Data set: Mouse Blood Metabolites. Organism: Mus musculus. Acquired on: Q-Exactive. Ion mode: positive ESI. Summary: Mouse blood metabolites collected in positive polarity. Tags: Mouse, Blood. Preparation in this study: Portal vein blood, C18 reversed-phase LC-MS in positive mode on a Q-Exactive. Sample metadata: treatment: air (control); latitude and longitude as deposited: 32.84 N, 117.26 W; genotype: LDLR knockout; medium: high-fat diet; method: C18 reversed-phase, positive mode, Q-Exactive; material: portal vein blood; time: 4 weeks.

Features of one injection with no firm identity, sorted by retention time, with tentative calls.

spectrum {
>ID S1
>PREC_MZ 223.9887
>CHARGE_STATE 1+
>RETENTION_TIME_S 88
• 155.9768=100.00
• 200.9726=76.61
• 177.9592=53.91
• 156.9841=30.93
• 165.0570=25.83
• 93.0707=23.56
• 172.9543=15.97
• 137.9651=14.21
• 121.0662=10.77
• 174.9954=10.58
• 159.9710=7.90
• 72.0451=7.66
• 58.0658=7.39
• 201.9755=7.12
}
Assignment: Likely inorganic or metal-containing ion. Estimated probability 0.80.

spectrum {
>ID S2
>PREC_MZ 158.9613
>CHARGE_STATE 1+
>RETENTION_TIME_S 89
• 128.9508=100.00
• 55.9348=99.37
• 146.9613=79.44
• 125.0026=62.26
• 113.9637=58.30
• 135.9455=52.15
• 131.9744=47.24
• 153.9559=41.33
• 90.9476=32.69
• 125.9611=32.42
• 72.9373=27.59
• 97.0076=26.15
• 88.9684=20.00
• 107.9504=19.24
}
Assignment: Likely inorganic or metal-containing ion. Estimated probability 0.80.

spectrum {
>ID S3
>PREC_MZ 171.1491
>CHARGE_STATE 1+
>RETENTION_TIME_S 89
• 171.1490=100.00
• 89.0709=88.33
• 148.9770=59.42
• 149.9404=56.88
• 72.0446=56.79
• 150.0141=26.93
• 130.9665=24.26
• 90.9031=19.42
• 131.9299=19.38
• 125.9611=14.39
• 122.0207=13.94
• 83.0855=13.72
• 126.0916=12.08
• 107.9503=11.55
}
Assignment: Best ion formula, uncertain: C9H19N2O+. This scan alone may not settle the call.

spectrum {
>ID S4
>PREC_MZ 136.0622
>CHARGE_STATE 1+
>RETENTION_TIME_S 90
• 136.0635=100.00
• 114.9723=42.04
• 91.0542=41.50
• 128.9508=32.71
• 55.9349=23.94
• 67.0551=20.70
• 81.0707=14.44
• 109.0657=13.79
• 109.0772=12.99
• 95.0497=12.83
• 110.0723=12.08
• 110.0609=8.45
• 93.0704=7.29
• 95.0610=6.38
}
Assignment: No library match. No formula scored well. Small ions: 95.0610 C5H7N2+, 95.0497 C6H7O+, 91.0542 C7H7+, 67.0551 C5H7+. Commonly read as 91.0542 (benzyl or tropylium), though other structures fit.

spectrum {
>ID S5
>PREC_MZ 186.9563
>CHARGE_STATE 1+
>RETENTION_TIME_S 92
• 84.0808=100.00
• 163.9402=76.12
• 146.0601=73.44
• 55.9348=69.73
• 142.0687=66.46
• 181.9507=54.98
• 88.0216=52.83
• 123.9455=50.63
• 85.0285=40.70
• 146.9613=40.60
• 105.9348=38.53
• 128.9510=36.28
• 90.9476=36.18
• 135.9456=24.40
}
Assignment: Reads as iron adduct ion (FeC4H5NO4+). Estimated probability 0.92.

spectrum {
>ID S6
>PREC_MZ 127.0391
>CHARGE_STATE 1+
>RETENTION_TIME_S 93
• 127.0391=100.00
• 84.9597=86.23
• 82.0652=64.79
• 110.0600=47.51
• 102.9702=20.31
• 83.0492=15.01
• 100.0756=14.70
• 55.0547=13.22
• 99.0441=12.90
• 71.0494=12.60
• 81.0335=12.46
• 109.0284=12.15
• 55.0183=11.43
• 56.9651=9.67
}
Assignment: Best ion formula, uncertain: C6H7O3+. This scan alone may not settle the call. Much of the strong signal is not assigned to this ion.

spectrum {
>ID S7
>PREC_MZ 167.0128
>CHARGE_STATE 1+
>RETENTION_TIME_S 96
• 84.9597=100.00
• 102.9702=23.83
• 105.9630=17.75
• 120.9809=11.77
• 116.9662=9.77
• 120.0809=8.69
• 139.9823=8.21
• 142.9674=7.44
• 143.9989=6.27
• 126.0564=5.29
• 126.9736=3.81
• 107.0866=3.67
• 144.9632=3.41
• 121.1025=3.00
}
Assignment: Reads as calcium adduct ion (CaC5H7N2O2+). Estimated probability 0.86.

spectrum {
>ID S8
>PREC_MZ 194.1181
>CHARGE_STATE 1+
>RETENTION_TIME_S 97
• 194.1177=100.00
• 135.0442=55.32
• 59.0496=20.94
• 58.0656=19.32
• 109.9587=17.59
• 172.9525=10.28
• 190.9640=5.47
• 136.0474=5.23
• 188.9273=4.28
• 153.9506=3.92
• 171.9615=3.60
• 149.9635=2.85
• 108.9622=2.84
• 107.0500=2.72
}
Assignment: Best ion formula, uncertain: C11H16NO2+. Estimated probability 0.88.
Candidates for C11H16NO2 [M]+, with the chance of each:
(4-carboxyphenyl)methyl-trimethylazanium, C[N+](C)(C)Cc1ccc(C(=O)O)cc1, p=26%
(3-carboxyphenyl)methyl-trimethylazanium, C[N+](C)(C)Cc1cccc(C(=O)O)c1, p=3%
not listed, p=71%
Fragment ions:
m/z 58.0656 C3H8N+
m/z 59.0496 C3H7O+
m/z 107.0500 C7H7O+
m/z 135.0442 C8H7O2+
m/z 194.1177 C11H16NO2+ precursor
